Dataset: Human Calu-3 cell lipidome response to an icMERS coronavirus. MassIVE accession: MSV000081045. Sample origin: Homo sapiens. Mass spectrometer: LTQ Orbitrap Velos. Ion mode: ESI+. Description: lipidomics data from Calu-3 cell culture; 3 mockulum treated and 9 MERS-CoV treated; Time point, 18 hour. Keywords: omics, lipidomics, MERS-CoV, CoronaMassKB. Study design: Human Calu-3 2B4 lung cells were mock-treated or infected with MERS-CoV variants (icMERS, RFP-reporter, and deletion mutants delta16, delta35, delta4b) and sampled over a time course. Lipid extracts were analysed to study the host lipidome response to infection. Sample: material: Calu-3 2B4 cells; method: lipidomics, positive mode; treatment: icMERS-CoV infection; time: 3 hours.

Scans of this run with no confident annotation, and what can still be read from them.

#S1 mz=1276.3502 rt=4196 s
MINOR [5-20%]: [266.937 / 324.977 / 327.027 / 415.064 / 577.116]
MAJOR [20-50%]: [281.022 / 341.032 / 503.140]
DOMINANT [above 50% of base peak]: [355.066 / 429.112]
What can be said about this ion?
Reads as siloxane background ion. This scan alone may not settle the call.

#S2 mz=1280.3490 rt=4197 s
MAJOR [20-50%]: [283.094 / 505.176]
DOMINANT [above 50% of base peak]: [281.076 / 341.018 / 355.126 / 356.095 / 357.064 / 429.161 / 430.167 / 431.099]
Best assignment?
Reads as siloxane background ion. This scan alone may not settle the call.

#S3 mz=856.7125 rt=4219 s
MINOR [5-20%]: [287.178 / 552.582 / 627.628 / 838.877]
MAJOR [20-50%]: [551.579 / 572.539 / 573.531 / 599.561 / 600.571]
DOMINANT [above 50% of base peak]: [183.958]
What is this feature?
Ion formula probably C50H99NO7P+. This scan alone may not settle the call.

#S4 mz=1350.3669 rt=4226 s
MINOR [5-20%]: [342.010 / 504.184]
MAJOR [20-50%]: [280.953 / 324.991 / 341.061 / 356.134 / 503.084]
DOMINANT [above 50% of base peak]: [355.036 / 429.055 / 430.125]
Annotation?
Reads as siloxane background ion. This scan alone may not settle the call.

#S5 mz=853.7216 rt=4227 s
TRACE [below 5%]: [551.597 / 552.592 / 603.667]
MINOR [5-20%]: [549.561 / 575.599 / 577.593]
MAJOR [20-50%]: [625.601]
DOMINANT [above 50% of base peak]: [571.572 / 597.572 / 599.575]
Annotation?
Ion formula C53H98NaO6+; adduct and structure open. This scan alone may not settle the call. Much of the strong signal is not assigned to this ion.

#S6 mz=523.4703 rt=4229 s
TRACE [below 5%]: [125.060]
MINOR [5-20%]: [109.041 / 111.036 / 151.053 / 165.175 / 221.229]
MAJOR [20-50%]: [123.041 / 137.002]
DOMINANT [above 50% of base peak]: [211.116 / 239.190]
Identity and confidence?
Ion formula C33H63O4+; adduct and structure open. This scan alone may not settle the call. Much of the strong signal is not assigned to this ion.

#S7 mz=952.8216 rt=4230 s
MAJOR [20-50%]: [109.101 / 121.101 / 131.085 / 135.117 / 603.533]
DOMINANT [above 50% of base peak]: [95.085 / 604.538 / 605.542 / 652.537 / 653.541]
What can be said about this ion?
Ion formula C61H108NO6+; adduct and structure open. What was isolated is the M+2 isotope of that ion.

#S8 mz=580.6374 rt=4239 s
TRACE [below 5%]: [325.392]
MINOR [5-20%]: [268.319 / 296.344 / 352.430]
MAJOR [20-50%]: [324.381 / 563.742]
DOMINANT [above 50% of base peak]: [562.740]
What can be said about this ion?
Reads as inorganic or metal-containing ion.

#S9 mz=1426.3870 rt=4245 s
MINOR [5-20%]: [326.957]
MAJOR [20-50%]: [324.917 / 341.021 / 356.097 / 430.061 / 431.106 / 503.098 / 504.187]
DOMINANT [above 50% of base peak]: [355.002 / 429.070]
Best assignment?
Reads as siloxane background ion. This scan alone may not settle the call.

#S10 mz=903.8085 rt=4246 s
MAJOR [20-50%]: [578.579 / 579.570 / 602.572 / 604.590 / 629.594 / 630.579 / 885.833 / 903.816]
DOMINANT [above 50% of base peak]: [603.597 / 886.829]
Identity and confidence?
Ion formula probably C56H107N2O6+. This ion alone may not settle the call.
Peak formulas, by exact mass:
578.579 C42H74+•
579.570 C38H75O3+
602.572 C36H76NO5+
903.816 C56H107N2O6+ (precursor)

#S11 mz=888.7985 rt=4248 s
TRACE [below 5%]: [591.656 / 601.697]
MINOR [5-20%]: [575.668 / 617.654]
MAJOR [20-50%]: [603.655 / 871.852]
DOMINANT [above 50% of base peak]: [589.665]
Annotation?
Likely formula C56H102O6 ([M+NH4]+, ion C56H106NO6+). Class: Glycerolipids. This scan alone may not settle the call.
Peak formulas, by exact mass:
589.665 C42H85+

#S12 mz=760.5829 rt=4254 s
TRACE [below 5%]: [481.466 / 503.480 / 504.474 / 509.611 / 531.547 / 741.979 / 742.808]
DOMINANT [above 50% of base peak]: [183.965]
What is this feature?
Ion formula probably C42H83NO8P+. This scan alone may not settle the call.

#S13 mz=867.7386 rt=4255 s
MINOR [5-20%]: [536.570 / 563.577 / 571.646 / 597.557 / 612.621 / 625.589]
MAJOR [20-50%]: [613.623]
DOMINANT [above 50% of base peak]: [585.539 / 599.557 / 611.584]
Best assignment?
Ion formula C54H100NaO6+; adduct and structure open. This scan alone may not settle the call.

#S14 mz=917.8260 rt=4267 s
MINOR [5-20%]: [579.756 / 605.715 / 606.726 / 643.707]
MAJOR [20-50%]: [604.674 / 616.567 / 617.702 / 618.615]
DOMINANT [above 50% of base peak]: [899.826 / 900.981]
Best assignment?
Ion formula probably C57H109N2O6+. This scan alone may not settle the call.

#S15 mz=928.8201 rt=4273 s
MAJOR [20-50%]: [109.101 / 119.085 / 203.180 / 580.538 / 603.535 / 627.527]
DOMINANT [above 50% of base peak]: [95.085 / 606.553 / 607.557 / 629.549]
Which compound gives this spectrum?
Ion formula probably C59H108NO6+.

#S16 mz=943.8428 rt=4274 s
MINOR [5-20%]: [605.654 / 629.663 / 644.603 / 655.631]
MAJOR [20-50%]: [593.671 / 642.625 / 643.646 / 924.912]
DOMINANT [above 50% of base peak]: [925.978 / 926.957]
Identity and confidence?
Ion formula probably C59H111N2O6+. This ion alone may not settle the call.

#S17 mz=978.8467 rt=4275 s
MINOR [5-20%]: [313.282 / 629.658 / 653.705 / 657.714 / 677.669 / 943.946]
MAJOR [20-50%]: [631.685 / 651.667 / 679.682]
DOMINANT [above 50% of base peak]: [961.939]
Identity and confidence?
Ion formula probably C63H112NO6+.

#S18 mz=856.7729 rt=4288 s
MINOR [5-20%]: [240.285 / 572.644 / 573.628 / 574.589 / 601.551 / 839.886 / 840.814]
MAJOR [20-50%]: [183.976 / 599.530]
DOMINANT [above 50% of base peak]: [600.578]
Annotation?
Ion formula probably C55H102NO5+. This scan alone may not settle the call. Much of the strong signal is not assigned to this ion.

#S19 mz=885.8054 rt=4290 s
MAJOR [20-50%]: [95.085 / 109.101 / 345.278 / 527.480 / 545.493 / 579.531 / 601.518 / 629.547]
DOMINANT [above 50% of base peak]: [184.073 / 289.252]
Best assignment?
Small ions: 109.101 C8H13+, 95.085 C7H11+. No confident formula. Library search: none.

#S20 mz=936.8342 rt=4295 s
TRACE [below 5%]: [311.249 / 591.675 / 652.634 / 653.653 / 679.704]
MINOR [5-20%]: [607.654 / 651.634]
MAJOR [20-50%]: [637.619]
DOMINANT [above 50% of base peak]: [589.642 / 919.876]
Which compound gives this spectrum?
Ion formula probably C61H110NO5+. This scan alone may not settle the call.

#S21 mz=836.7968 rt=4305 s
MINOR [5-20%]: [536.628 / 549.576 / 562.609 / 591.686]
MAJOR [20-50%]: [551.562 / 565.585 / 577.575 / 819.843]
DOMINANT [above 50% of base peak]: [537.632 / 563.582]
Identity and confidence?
Ion formula probably C53H104NO5+. What was isolated is the M+2 isotope of that ion.

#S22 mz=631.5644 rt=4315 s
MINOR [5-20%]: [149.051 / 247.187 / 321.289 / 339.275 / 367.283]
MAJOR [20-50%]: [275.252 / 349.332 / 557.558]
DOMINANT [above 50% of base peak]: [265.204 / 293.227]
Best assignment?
Ion formula C41H75O4+; adduct and structure open. This scan alone may not settle the call.

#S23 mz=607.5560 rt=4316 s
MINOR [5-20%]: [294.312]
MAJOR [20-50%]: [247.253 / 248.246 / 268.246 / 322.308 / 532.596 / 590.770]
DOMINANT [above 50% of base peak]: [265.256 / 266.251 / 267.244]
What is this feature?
Ion formula probably C39H73O4+. What was isolated is the M+2 isotope of that ion.

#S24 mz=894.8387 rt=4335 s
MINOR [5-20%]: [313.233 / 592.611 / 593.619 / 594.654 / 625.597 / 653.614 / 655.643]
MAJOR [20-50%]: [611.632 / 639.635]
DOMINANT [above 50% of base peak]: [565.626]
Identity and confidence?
Ion formula probably C56H110NO6+.

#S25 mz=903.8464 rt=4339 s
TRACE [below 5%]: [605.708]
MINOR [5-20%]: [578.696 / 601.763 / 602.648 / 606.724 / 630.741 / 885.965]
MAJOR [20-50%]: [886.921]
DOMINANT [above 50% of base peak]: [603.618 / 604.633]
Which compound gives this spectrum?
Ion formula probably C57H111N2O5+. This ion alone may not settle the call.

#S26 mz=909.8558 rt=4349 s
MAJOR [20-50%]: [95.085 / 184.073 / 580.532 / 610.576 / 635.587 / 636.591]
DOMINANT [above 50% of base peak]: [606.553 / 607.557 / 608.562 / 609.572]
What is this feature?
Ion formula C56H113N2O6+; adduct and structure open. This ion alone may not settle the call.

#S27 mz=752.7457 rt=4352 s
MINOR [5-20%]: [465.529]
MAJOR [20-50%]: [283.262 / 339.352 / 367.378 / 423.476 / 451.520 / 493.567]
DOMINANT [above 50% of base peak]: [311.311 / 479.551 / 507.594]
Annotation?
Ion formula probably C48H98NO4+. This scan alone may not settle the call.

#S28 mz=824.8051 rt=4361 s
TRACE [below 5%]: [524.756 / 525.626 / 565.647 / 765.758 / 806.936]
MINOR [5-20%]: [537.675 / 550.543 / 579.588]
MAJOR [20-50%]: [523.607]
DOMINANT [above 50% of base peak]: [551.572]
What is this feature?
Ion formula probably C52H106NO5+. This scan alone may not settle the call.

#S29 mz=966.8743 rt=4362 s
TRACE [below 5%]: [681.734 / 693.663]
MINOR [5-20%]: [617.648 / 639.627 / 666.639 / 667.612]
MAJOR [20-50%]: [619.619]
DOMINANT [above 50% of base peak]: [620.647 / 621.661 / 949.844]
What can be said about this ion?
Ion formula probably C63H114NO5+. What was isolated is the M+2 isotope of that ion.

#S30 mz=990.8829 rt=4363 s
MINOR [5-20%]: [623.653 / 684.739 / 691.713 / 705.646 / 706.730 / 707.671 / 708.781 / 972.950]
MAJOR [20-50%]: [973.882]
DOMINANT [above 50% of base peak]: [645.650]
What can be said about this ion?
Ion formula probably C65H116NO5+.

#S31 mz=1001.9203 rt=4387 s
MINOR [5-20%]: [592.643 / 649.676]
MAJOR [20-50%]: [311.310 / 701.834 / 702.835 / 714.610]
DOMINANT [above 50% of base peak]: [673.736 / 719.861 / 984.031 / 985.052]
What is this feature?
Ion formula probably C63H121N2O6+. This ion alone may not settle the call.

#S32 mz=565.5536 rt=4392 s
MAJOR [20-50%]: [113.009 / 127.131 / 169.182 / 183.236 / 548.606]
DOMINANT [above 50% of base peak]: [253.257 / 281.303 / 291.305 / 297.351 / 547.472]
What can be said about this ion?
No confident formula. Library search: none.

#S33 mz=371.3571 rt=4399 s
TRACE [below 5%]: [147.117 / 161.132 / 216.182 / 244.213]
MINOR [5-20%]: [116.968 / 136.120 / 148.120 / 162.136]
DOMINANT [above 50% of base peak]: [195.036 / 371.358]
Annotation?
Small ions: 161.132 C12H17+, 147.117 C11H15+. No confident formula. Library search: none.

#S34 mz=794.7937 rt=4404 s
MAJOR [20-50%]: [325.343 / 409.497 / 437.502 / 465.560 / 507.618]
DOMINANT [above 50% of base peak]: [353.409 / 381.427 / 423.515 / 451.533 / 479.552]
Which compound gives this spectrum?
Ion formula probably C51H104NO4+.
